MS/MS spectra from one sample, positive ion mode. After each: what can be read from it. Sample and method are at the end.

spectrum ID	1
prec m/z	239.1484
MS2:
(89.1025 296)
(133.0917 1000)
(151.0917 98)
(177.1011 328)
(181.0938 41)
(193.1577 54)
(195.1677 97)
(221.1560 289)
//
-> Composition C10H23O6+; not identified further. This scan alone may not settle the call. Much of the strong signal is not assigned to this ion. RT = 145 s

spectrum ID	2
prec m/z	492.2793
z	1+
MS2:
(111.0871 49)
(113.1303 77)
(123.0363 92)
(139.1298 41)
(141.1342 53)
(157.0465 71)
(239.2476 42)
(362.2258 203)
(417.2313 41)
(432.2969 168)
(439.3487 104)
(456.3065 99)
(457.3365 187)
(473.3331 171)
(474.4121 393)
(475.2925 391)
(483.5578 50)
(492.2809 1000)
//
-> Composition C23H42NO10+; not identified further. This scan alone may not settle the call. RT = 146 s

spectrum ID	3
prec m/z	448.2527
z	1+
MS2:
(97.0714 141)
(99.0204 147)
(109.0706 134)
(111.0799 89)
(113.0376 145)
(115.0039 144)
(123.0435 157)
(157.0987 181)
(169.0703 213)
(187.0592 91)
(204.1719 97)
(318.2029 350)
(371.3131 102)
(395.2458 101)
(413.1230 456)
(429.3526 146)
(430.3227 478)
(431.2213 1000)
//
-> Small ions: 123.0435 C7H7O2+, 111.0799 C7H11O+. RT = 147 s

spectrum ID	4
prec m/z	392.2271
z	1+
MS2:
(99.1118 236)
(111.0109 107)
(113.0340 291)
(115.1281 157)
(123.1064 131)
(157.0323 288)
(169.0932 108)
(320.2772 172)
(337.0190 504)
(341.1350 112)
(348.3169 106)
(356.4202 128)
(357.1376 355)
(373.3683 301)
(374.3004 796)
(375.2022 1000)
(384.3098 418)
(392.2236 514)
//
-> Ion formula probably C18H34NO8+. This scan alone may not settle the call. Much of the strong signal is not assigned to this ion. RT = 147 s

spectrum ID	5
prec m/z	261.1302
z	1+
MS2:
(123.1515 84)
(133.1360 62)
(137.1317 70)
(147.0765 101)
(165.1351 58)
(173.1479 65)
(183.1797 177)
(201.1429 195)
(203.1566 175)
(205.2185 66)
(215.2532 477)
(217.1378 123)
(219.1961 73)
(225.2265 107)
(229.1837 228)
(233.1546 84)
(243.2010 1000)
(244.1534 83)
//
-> Ion formula probably C10H22NaO6+. Another ion of the same compound would help confirm this. RT = 152 s

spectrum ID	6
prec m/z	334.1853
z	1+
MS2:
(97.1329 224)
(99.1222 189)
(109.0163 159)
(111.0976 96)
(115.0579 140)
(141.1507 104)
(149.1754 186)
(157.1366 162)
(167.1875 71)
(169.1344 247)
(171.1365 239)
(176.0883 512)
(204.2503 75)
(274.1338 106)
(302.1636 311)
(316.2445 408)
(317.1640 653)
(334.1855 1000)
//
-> Composition C15H28NO7+; not identified further. This scan alone may not settle the call. Much of the strong signal is not assigned to this ion. RT = 152 s

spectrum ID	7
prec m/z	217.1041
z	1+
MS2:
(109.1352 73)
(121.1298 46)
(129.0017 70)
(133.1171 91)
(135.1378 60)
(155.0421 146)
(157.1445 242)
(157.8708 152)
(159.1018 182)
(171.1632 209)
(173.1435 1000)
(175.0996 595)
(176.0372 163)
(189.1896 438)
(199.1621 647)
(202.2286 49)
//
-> No annotation. RT = 153 s

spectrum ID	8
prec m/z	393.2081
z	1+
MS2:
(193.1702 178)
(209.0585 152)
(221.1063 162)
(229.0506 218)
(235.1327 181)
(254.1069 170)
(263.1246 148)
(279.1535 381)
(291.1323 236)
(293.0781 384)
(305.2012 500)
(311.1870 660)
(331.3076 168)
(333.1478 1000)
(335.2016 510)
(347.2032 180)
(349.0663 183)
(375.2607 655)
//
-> Ion formula probably C16H34NaO9+. Another ion of the same compound would help confirm this. RT = 156 s

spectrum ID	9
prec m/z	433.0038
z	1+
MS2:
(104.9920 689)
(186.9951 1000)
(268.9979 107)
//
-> Probably not a sample metabolite as such: salt cluster ion, C10H15O10Na6+. Estimated probability 0.87. RT = 158 s

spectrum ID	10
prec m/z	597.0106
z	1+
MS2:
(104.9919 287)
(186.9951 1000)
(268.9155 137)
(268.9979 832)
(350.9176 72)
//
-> Probably not a sample metabolite as such: salt cluster ion, C14H21O14Na8+. Estimated probability 0.94. RT = 159 s

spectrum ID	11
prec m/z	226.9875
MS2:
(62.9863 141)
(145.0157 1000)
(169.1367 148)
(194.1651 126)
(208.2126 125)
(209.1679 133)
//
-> Probably not a sample metabolite as such: salt cluster ion, C4H7O5Na4+. This scan alone may not settle the call. Estimated probability 0.95. RT = 163 s

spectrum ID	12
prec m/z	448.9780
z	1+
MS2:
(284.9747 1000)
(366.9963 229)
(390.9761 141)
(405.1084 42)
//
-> Likely inorganic or metal-containing ion. This scan alone may not settle the call. Estimated probability 0.78. RT = 164 s

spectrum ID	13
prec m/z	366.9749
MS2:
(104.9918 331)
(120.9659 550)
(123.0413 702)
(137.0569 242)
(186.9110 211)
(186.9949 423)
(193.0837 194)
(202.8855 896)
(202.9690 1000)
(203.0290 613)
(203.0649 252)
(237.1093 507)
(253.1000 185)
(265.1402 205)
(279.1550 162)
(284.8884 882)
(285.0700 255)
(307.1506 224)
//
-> Probably not a sample metabolite as such: salt cluster ion, C6H12O10PNa4+. Estimated probability 0.72. RT = 164 s

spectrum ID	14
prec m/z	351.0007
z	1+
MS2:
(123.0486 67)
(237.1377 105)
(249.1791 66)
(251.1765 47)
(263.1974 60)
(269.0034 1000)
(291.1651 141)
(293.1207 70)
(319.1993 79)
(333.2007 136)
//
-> Probably not a sample metabolite as such: salt cluster ion, C8H12O8Na5+. This scan alone may not settle the call. Estimated probability 0.95. RT = 167 s

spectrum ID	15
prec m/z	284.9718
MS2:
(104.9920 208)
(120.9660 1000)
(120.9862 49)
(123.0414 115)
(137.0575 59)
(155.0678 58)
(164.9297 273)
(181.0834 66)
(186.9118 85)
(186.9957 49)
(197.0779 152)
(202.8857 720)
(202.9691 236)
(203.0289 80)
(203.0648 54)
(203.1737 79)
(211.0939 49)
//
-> Likely inorganic or metal-containing ion. Estimated probability 0.80. RT = 168 s

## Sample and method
Species: Homo sapiens
Mass spectrometer: LTQ Velos ETD
Run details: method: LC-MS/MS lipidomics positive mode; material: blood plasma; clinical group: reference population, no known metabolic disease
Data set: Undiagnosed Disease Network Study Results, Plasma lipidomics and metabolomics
